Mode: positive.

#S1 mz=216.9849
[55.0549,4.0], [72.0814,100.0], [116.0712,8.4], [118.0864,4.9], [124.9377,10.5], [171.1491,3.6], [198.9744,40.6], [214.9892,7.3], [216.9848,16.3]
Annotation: Mass differences fit H2O to 198.9744. It comes off at 4.1 min.

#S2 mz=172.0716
[60.0451,37.3] C2H6NO+ loss of C4H4N2O2, [84.0450,35.2] C4H6NO+ loss of C2H4N2O2, [84.9603,7.3], [102.0554,17.2] C4H8NO2+ loss of C2H2N2O, [113.0004,10.5], [129.0662,10.4] C5H9N2O2+ loss of HNCO, [130.0502,100.0] C5H8NO3+ loss of CH2N2, [130.9666,10.3], [140.0456,17.8] C5H6N3O2+ loss of CH4O, [148.9771,14.7]
Annotation: Ion C6H10N3O3+, likely [M+H]+ of C6H9N3O3; structure open. It comes off at 4.1 min.
Possible structures for C6H9N3O3 [M+H]+ (probability): N#CNC(=O)CCC(N)C(=O)O (in silico) 0.12; 6-diazo-5-oxo-L-norleucine, [N-]=[N+]=CC(=O)CCC(N)C(=O)O 0.05; not listed 0.83

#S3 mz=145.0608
[74.0607,51.4] C3H8NO+ loss of C2HNO2, [75.0267,6.9], [84.9605,4.4], [93.0374,4.7], [96.0166,4.5], [100.0398,100.0] C4H6NO2+ loss of CH3NO, [121.9664,10.0], [122.0196,36.8], [129.1224,4.3]
Annotation: Ion C5H9N2O3+, likely [M+H]+ of C5H8N2O3; structure open. It comes off at 4.1 min.

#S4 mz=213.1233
[70.0658,100.0] C4H8N+ loss of C6H9NO3, [81.0704,5.1] C6H9+ loss of C4H8N2O3, [84.9604,9.3], [85.0290,9.1] C4H5O2+ loss of C6H12N2O, [95.0860,12.8] C7H11+ loss of C3H6N2O3, [109.1019,6.5] C8H13+ loss of C2H4N2O3, [116.0709,37.3] C5H10NO2+ loss of C5H7NO, [135.1171,5.6], [164.9948,17.1], [213.1237,72.8] precursor
Annotation: Tentatively Pro-Pro, O=C(O)C1CCCN1C(=O)C1CCCN1 or a related isomer (C10H16N2O3, [M+H]+). Class: Carboxylic acids and derivatives. It comes off at 4.1 min.
Possible structures for C10H16N2O3 [M+H]+ (probability): Pro-Pro, O=C(O)C1CCCN1C(=O)C1CCCN1 0.31; 2-cyclopropyl-2-(pyrrolidine-2-carbonylamino)acetic acid, O=C(NC(C(=O)O)C1CC1)C1CCCN1 0.03; not listed 0.66

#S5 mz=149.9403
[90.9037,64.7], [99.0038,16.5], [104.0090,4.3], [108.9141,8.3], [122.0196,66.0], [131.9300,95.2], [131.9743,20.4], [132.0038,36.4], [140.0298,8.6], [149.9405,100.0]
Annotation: Reads as iron adduct ion (FeC2H5NOCl+). It comes off at 4.1 min.

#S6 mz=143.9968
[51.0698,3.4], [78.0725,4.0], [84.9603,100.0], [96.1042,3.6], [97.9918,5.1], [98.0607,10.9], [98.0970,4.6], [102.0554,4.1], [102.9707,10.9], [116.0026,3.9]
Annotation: Reads as calcium adduct ion (CaC4H5N2Na+). It comes off at 4.1 min.

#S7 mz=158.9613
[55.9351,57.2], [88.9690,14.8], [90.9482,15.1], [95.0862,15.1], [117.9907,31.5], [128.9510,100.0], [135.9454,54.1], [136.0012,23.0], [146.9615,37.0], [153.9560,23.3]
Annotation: Reads as inorganic or metal-containing ion. It comes off at 4.1 min.

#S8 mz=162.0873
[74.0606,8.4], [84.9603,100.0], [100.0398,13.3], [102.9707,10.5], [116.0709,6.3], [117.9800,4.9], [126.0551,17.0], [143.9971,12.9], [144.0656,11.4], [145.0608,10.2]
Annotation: Best ion formula, uncertain: C5H12N3O3+. Much of the strong signal is not assigned to this ion. It comes off at 4.1 min.

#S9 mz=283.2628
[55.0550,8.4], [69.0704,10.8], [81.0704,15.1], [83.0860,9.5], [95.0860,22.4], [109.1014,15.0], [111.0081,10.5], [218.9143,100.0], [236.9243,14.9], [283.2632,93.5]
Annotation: The ion is C18H35O2+. It comes off at 4.1 min.

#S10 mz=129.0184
[68.9977,100.0] C3HO2+ loss of C2H4O2, [83.0608,4.0], [87.0082,10.2] C3H3O3+ loss of C2H2O, [88.0236,5.7], [94.8567,3.0], [129.0185,18.3] precursor
Annotation: Best ion formula, uncertain: C5H5O4+. Possibly formed in the source. It comes off at 4.1 min.

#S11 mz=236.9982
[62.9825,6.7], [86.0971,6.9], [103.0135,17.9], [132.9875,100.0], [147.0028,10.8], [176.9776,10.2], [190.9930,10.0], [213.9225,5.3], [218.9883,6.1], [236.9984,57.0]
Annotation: Reads as inorganic or metal-containing ion. A better scan would help confirm this. It comes off at 4.1 min.

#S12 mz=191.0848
[56.0502,13.9] C3H6N+ loss of C4H9NO2S, [98.0605,9.1] C5H8NO+ loss of C2H7NOS, [104.0533,54.2] C4H10NS+ loss of C3H5NO2, [131.0533,16.3] C6H11OS+ loss of CH4N2O, [133.0320,27.3] C5H9O2S+ loss of C2H6N2, [145.0793,7.7] C6H13N2S+ loss of CH2O2, [146.0635,27.0] C6H12NOS+ loss of CH3NO, [149.9405,11.6], [167.9508,11.7], [191.0849,100.0] precursor
Annotation: Ion C7H15N2O2S+, likely [M+H]+ of C7H14N2O2S; structure open. Class: Carboxylic acids and derivatives. It comes off at 4.1 min.
Possible structures for C7H14N2O2S [M+H]+ (probability): 2-(1-aminoethylideneamino)-4-methylsulfanylbutanoic acid, CSCCC(N=C(C)N)C(=O)O 0.20; not listed 0.80

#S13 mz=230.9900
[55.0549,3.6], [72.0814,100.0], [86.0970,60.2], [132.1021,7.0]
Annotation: Not annotated. It comes off at 4.1 min.

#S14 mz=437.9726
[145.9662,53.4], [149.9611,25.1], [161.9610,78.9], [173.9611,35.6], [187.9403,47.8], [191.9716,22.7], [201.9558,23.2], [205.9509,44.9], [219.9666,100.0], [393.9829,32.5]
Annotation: Reads as inorganic or metal-containing ion. It comes off at 4.1 min.

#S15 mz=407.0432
[145.0347,8.1], [185.0661,8.2] C5H13O7+, [189.0247,4.9] C3H9O9+, [195.0503,13.8] C6H11O7+, [213.0608,10.1] C6H13O8+ loss of C6H3NaO6, [215.0162,100.0] C6H8NaO7+ loss of C6H8O7, [239.0401,10.6] C7H11O9+ loss of C5H5NaO5, [257.0505,6.0] C7H13O10+ loss of C5H3NaO4, [301.0404,6.3] C8H13O12+ loss of C4H3NaO2, [389.0203,5.3]
Annotation: Likely Citric acid, O=C(O)CC(O)(CC(=O)O)C(=O)O (C6H8O7, [2M+Na]+). Class: Carboxylic acids and derivatives. Another ion of the same compound would help confirm this. It comes off at 4.2 min.

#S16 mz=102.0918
[56.9655,46.4], [57.0706,40.5] C4H9+ loss of CH3NO, [58.0659,31.9] C3H8N+ loss of C2H4O, [60.0451,50.6] C2H6NO+ loss of C3H6, [79.0185,35.9], [84.0450,32.6], [84.0814,100.0] C5H10N+ loss of H2O, [85.0289,34.2], [85.0654,31.3] C5H9O+ loss of NH3, [102.0918,93.8] precursor
Annotation: Best ion formula, uncertain: C5H12NO+. It comes off at 4.2 min.

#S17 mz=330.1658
[70.0658,100.0] C4H8N+, [72.0814,21.0] C4H10N+, [86.0971,20.7] C5H12N+, [183.1493,10.1] C10H19N2O+ loss of C4H5NO5, [185.0922,58.7] C8H13N2O3+ loss of C6H11NO3, [213.0870,30.1] C9H13N2O4+ loss of C5H11NO2, [215.1390,51.8] C10H19N2O3+ loss of C4H5NO3, [217.1184,61.4] C9H17N2O4+ loss of C5H7NO2, [295.1293,12.7] C14H19N2O5+ loss of H2O + NH3, [330.1661,23.9] precursor
Annotation: Tentatively Asp-Pro-Val, CC(C)C(NC(=O)C1CCCN1C(=O)C(N)CC(=O)O)C(=O)O or a related isomer (C14H23N3O6, [M+H]+). It comes off at 4.2 min.
Possible structures for C14H23N3O6 [M+H]+ (probability): Asp-Pro-Val, CC(C)C(NC(=O)C1CCCN1C(=O)C(N)CC(=O)O)C(=O)O 0.41; not listed 0.59

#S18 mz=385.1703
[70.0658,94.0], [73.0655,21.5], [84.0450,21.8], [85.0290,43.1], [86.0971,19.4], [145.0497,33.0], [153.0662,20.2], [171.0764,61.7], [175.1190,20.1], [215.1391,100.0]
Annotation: Small ions: 171.0764 C7H11N2O3+, 153.0662 C7H9N2O2+, 86.0971 C5H12N+, 85.0290 C4H5O2+, 84.0450 C4H6NO+, 73.0655 C4H9O+, 70.0658 C4H8N+. Possible markers: 86.0971 (leucine or isoleucine immonium), 84.0450 (glutamate or glutamine fragment), 70.0658 (proline immonium). It comes off at 4.2 min.

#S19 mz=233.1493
[56.0502,6.9] C3H6N+ loss of C7H15NO4, [72.0815,3.6], [74.0607,100.0] C3H8NO+ loss of C7H13NO3, [86.0970,17.2] C5H12N+ loss of C5H9NO4, [111.0057,4.0], [120.0809,5.4] C8H10N+ loss of C2H11NO4, [132.1021,31.2] C6H14NO2+ loss of C4H7NO2, [187.1442,22.8] C9H19N2O2+ loss of CH2O2, [215.1389,8.6] C10H19N2O3+ loss of H2O, [233.1496,27.9] precursor
Annotation: Ion C10H21N2O4+, likely [M+H]+ of C10H20N2O4; structure open. Class: Carboxylic acids and derivatives. It comes off at 4.2 min.
Possible structures for C10H20N2O4 [M+H]+ (probability): Threonylleucine, CC(C)CC(NC(=O)C(N)C(C)O)C(=O)O 0.30; Thr-Ile, CCC(C)C(NC(=O)C(N)C(C)O)C(=O)O 0.10; not listed 0.60

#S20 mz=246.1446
[86.0970,38.7] C5H12N+ loss of C5H8N2O4, [87.0559,44.1] C3H7N2O+ loss of C7H13NO3, [120.0810,14.5] C8H10N+ loss of C2H10N2O4, [132.1021,25.9] C6H14NO2+ loss of C4H6N2O2, [141.1022,50.2] C7H13N2O+ loss of C3H7NO3, [166.0863,83.3] C9H12NO2+ loss of CH8N2O2, [187.1078,67.6] C8H15N2O3+ loss of C2H5NO, [200.1394,31.4] C9H18N3O2+ loss of CH2O2, [212.0917,100.0], [229.1184,54.9] C10H17N2O4+ loss of NH3
Annotation: Ion C10H20N3O4+, likely [M+H]+ of C10H19N3O4; structure open. Class: Carboxylic acids and derivatives. It comes off at 4.2 min.
Possible structures for C10H19N3O4 [M+H]+ (probability): Asparaginyl-Isoleucine, CCC(C)C(NC(=O)C(N)CC(N)=O)C(=O)O 0.18; Asn-Leu, CC(C)CC(NC(=O)C(N)CC(N)=O)C(=O)O 0.04; not listed 0.78

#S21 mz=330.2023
[70.0658,100.0] C4H8N+, [72.0815,21.8] C4H10N+, [86.0970,24.6] C5H12N+, [185.0923,54.3] C8H13N2O3+ loss of C7H15NO2, [211.1442,13.1] C11H19N2O2+ loss of C4H9NO3, [213.0871,26.4] C9H13N2O4+ loss of C6H15NO, [215.1392,51.1] C10H19N2O3+ loss of C5H9NO2, [217.1184,61.6] C9H17N2O4+ loss of C6H11NO, [229.1548,14.5] C11H21N2O3+ loss of C4H7NO2, [330.2020,23.8] precursor
Annotation: Tentatively Ile-Pro-Thr, CCC(C)C(N)C(=O)N1CCCC1C(=O)NC(C(=O)O)C(C)O or a related isomer (C15H27N3O5, [M+H]+). It comes off at 4.2 min.

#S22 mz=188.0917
[128.0195,40.8], [130.0865,33.2] C6H12NO2+ loss of C2H2O2, [142.0500,89.1] C6H8NO3+ loss of C2H6O, [142.0863,64.2] C7H12NO2+ loss of CH2O2, [142.1228,27.2], [146.0299,70.6], [146.0813,100.0] C6H12NO3+ loss of C2H2O, [170.0447,42.7], [170.0811,40.0] C8H12NO3+ loss of H2O, [188.0918,37.4] precursor
Annotation: Ion C8H14NO4+, likely [M+H]+ of C8H13NO4; structure open. It comes off at 4.2 min.

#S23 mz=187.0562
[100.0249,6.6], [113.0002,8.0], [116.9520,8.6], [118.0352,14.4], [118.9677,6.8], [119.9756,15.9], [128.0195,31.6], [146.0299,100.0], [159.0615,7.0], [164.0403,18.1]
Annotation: Reads as magnesium adduct ion (MgC5H11N2O4+). A better scan would help confirm this. It comes off at 4.2 min.

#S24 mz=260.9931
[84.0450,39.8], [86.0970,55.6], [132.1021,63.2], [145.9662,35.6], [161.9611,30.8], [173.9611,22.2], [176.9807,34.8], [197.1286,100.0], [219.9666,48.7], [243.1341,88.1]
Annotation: Reads as iron adduct ion (FeC7H11NO6+). It comes off at 4.2 min.

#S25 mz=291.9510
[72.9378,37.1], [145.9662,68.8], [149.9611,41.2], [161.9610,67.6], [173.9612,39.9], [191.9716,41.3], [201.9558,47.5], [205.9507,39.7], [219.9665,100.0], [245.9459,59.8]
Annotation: Reads as inorganic or metal-containing ion. It comes off at 4.2 min.

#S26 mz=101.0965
[55.0186,9.9], [55.0550,75.0] C4H7+ loss of C2H6O, [59.0499,78.7] C3H7O+ loss of C3H6, [59.0611,49.5], [60.0451,48.2], [73.0291,20.0], [83.0498,7.2], [83.0610,9.3], [83.0861,100.0] C6H11+ loss of H2O, [101.0965,20.2] precursor
Annotation: Ion C6H13O+, likely [M+H]+ of C6H12O; structure open. It comes off at 4.2 min.
Possible structures for C6H12O [M+H]+ (probability): Ethyl isopropyl ketone, CCC(=O)C(C)C 0.12; Methyl isobutyl ketone, CC(=O)CC(C)C 0.03; not listed 0.85

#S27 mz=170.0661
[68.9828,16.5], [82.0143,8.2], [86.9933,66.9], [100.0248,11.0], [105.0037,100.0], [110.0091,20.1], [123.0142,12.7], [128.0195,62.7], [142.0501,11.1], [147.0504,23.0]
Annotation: Reads as magnesium adduct ion (MgC6H12NO3+). It comes off at 4.2 min.

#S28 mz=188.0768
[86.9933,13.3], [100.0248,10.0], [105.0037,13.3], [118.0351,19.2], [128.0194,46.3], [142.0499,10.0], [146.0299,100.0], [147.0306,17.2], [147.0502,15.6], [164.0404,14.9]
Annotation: Mass differences fit C3H6 to 146.0299. It comes off at 4.3 min.

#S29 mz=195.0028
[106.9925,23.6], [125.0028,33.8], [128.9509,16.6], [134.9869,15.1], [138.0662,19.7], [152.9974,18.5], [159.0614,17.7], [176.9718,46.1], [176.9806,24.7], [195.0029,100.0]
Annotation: The ion is C3H9NaO6P+. A better scan would help confirm this. Much of the strong signal is not assigned to this ion. It comes off at 4.3 min.

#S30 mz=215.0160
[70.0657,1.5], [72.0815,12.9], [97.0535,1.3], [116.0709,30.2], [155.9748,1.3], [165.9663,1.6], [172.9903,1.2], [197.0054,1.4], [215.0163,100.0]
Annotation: Best ion formula, uncertain: C6H8NaO7+. It comes off at 4.3 min.

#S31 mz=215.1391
[70.0657,10.7] C4H8N+ loss of C6H11NO3, [72.0815,44.2] C4H10N+ loss of C6H9NO3, [89.9010,4.2], [116.0709,100.0] C5H10NO2+ loss of C5H9NO, [140.9947,6.5], [158.0017,4.0], [169.0110,7.8], [173.9852,7.5], [197.0049,4.8], [215.1388,20.1] precursor
Annotation: Tentatively Valylproline, CC(C)C(N)C(=O)N1CCCC1C(=O)O or a related isomer (C10H18N2O3, [M+H]+). It comes off at 4.3 min.
Possible structures for C10H18N2O3 [M+H]+ (probability): Valylproline, CC(C)C(N)C(=O)N1CCCC1C(=O)O 0.44; not listed 0.56

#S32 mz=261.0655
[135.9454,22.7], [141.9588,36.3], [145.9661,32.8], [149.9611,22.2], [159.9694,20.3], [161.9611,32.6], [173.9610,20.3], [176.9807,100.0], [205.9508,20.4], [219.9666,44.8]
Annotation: Reads as iron adduct ion (FeC10H18N2ONa+). It comes off at 4.3 min.

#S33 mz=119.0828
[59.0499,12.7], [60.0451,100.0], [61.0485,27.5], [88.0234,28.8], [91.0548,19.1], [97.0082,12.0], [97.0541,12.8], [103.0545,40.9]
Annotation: The ion at 60.0451 would be the monomer if this is a proton-bound dimer. Small ions: 60.0451 C2H6NO+, 59.0499 C3H7O+. It comes off at 4.3 min.

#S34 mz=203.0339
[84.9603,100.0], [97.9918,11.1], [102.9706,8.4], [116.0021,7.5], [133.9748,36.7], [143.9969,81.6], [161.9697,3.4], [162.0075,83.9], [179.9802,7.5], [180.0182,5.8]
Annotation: Reads as calcium adduct ion (CaC5H11N2O4+). It comes off at 4.3 min.

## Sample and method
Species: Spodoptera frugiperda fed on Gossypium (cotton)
Acquired on: Q Exactive
Preparation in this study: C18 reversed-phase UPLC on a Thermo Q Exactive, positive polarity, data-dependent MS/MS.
Material: larval midgut content
Method: C18 reversed phase UPLC, positive mode, Q Exactive
Study: Massive Cotton pos gutcontent faeces
Accession: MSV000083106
